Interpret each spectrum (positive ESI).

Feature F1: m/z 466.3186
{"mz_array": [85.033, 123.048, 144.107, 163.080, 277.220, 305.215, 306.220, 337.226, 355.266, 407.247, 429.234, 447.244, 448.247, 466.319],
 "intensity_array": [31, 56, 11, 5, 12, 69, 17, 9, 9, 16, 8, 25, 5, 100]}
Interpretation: Ion C26H44NO6+, likely [M+H]+ of C26H43NO6; structure open. Retention time: 315 s.

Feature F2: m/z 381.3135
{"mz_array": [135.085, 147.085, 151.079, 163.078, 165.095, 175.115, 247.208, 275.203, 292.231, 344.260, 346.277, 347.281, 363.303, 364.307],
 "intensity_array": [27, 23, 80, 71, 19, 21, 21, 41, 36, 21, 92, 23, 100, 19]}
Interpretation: Ion formula probably C22H41N2O3+. A better scan would help confirm this. Some main peaks are unassigned, so the spectrum may be mixed. Retention time: 319 s.

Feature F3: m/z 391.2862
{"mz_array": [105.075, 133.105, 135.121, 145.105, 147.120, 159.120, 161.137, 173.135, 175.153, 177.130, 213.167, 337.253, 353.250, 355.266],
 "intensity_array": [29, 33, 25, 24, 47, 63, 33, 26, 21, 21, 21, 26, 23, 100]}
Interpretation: Ion formula C24H39O4+; adduct and structure open. A better scan would help confirm this. Some main peaks are unassigned, so the spectrum may be mixed. Retention time: 319 s.

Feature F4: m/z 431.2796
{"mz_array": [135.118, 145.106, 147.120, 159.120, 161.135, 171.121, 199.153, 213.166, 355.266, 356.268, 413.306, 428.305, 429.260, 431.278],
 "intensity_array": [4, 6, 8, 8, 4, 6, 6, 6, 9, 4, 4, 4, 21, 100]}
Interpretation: Ion formula C24H40NaO5+; adduct and structure open. Retention time: 321 s.

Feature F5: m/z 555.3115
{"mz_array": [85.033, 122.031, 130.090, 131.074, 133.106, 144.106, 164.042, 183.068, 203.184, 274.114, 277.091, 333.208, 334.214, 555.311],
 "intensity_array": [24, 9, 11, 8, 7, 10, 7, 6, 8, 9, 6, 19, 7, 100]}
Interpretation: No confident match or formula. Retention time: 325 s.

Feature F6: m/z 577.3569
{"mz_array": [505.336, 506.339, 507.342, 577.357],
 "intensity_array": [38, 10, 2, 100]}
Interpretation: Ion C27H54NaO11+, likely [M+Na]+ of C27H54O11; structure open. This ion alone may not settle the call. Confidence 0.81. Retention time: 327 s.

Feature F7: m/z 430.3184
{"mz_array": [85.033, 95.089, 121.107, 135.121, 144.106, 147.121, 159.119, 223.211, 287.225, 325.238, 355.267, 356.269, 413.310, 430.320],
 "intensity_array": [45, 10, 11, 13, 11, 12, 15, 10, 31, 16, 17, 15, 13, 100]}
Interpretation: Ion formula C23H44NO6+; adduct and structure open. A better scan would help confirm this. Retention time: 327 s.

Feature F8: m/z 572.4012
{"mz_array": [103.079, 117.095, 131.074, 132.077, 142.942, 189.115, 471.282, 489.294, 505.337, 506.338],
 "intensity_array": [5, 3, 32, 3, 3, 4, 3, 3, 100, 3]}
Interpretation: Ion formula C27H58NO11+; adduct and structure open. A better scan would help confirm this. Confidence 0.91. Retention time: 329 s.
Annotated peaks: 189.115 C9H17O4+ | 505.337 C26H49O9+ loss of CH9NO2

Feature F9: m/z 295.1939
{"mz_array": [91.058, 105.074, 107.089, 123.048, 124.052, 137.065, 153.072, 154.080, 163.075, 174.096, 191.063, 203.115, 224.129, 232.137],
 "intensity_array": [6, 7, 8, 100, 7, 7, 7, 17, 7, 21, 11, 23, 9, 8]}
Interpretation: Candidate ion formulas, none certain: C14H31O4S+ (score 0.10, explains 45%). Retention time: 329 s.

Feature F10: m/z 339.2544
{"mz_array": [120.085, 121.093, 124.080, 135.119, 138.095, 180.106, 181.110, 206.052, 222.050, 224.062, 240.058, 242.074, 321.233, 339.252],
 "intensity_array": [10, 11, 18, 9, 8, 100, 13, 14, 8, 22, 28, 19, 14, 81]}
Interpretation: Ion formula C18H36NaO4+; adduct and structure open. This ion alone may not settle the call. Some main peaks are unassigned, so the spectrum may be mixed. Retention time: 334 s.

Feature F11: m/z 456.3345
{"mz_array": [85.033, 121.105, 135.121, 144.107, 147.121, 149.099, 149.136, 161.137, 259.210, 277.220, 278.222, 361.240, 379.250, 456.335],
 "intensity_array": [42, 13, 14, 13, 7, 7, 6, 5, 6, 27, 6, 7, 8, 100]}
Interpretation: Ion formula probably C25H46NO6+. A better scan would help confirm this. Retention time: 337 s.

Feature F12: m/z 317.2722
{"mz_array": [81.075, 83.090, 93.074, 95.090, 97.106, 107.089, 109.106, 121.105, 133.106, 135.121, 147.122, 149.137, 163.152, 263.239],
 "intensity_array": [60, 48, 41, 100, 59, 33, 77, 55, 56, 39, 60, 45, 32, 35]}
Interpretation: Ion C18H37O4+, likely [M+H]+ of C18H36O4; structure open. Some main peaks are unassigned, so the spectrum may be mixed. Retention time: 337 s.

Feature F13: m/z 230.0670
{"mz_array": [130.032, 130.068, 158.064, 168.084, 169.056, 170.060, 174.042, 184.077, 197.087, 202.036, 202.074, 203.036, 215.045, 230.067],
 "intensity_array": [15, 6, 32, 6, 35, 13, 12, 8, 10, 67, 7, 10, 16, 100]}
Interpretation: Neutral losses: C2H4 to 202.036. Candidate ion formulas, none certain: C10H16NOS2+ (score 0.64, explains 72%). The first would be C10H15NOS2 as [M+H]+. If C10H16NOS2+: main product ions: 202.074 C9H16NS2+, 202.036 C8H12NOS2+, 174.042 C7H12NS2+, 168.084 C9H14NS+, 158.064 C7H12NOS+, 130.068 C6H12NS+, 130.032 C5H8NOS+. Retention time: 339 s.

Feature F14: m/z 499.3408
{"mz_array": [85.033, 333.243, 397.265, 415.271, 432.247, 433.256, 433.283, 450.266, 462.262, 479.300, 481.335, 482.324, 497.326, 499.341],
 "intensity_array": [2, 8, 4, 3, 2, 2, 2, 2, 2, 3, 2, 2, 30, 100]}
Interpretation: Ion formula probably C29H48NaO5+. A better scan would help confirm this. Retention time: 339 s.

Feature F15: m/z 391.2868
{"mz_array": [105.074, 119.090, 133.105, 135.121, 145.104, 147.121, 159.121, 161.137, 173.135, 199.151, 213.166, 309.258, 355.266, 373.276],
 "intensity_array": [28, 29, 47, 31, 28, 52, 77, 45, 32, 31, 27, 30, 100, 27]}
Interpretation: Ion formula C24H39O4+; adduct and structure open. A better scan would help confirm this. Some main peaks are unassigned, so the spectrum may be mixed. Retention time: 340 s.

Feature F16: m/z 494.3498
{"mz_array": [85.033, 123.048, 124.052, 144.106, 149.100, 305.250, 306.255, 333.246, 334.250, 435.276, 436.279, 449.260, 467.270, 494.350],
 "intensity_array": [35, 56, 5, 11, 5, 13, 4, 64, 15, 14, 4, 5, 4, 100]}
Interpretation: Ion formula probably C28H48NO6+. A better scan would help confirm this. Retention time: 342 s.

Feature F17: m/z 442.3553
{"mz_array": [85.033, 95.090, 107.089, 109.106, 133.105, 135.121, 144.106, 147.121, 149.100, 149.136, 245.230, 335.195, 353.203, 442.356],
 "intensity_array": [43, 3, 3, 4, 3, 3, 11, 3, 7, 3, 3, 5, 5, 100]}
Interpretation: Ion formula probably C25H48NO5+. A better scan would help confirm this. Retention time: 342 s.

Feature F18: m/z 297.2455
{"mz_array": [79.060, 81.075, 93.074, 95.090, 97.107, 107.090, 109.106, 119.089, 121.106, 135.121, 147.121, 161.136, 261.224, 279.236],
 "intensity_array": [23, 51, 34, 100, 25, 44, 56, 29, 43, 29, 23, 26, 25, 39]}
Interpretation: Ion formula probably C18H33O3+. A better scan would help confirm this. Some main peaks are unassigned, so the spectrum may be mixed. Retention time: 344 s.

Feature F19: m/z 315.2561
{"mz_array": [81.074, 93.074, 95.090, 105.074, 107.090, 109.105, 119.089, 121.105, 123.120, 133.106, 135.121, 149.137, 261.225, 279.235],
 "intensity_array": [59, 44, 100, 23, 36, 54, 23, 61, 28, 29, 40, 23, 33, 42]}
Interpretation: Ion C18H35O4+, likely [M+H]+ of C18H34O4; structure open. Some main peaks are unassigned, so the spectrum may be mixed. Retention time: 344 s.

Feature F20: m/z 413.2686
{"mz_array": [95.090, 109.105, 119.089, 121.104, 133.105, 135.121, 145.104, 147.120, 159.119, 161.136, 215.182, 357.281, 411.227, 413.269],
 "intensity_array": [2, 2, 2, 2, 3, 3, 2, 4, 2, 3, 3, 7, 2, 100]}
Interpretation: Ion C24H38NaO4+, likely [M+Na]+ of C24H38O4; structure open. Retention time: 349 s.

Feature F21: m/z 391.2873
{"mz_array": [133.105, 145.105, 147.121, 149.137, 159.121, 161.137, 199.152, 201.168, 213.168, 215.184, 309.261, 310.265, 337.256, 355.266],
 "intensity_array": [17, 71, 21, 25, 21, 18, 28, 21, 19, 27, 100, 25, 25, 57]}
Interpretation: Ion formula C24H39O4+; adduct and structure open. A better scan would help confirm this. Some main peaks are unassigned, so the spectrum may be mixed. Retention time: 350 s.

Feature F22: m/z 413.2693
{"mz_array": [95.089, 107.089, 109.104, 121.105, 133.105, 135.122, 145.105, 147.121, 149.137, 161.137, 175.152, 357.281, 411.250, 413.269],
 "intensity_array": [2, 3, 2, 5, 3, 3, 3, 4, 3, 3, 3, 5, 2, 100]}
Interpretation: Ion formula C24H38NaO4+; adduct and structure open. A better scan would help confirm this. Retention time: 350 s.

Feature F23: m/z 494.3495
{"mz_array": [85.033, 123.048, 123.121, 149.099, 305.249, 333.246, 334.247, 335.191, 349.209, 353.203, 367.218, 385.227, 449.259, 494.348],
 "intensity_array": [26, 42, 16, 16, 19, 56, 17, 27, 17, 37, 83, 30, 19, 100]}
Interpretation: Ion formula probably C28H48NO6+. A better scan would help confirm this. Some main peaks are unassigned, so the spectrum may be mixed. Retention time: 354 s.

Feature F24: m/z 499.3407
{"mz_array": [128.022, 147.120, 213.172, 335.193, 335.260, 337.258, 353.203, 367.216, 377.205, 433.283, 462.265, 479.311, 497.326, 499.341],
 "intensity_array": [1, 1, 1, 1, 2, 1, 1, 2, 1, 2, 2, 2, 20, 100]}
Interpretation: Ion formula probably C29H48NaO5+. A better scan would help confirm this. Retention time: 355 s.

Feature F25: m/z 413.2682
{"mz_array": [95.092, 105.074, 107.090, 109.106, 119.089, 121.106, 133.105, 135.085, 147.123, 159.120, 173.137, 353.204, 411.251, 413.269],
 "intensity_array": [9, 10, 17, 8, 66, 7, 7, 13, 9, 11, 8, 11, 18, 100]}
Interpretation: Ion C24H38NaO4+, likely [M+Na]+ of C24H38O4; structure open. Some main peaks are unassigned, so the spectrum may be mixed. Retention time: 357 s.

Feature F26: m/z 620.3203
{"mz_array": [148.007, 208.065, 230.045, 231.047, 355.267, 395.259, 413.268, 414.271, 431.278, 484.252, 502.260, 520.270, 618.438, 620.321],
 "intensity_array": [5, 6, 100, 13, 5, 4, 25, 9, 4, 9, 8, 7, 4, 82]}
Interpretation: Candidate ion formulas, none certain: C29H51NO11P+ (score 0.11, explains 91%). Retention time: 358 s.

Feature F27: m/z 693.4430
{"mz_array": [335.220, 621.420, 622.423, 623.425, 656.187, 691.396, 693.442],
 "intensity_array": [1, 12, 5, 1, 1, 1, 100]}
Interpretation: Ion C33H66NaO13+, likely [M+Na]+ of C33H66O13; structure open. This ion alone may not settle the call. Confidence 0.82. Retention time: 360 s.

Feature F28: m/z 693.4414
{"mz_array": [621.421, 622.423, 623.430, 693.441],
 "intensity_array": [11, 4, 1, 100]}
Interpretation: Ion C33H66NaO13+, likely [M+Na]+ of C33H66O13; structure open. This ion alone may not settle the call. Confidence 0.87. Retention time: 362 s.

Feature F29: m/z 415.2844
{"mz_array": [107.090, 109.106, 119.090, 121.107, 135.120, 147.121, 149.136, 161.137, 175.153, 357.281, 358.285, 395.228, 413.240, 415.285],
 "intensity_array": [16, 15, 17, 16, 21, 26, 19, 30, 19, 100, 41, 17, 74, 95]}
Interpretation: Ion formula C24H40NaO4+; adduct and structure open. A better scan would help confirm this. Some main peaks are unassigned, so the spectrum may be mixed. Retention time: 372 s.

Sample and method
Species: Mus musculus
Acquired on: impact
Study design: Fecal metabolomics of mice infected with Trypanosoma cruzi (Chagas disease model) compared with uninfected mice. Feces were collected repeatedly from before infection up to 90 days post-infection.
Run details: extract: 50% methanol; treatment: Trypanosoma cruzi infection (CL+Luc); time: day 49 post-infection; health: Chagas disease (infected); material: feces; method: LC-MS C18 positive ESI, maXis Impact; infection phase: post; latitude and longitude as deposited: 32.84 N, 117.26 W
Tags: Chagas, fecal, Trypanosoma cruzi
Repository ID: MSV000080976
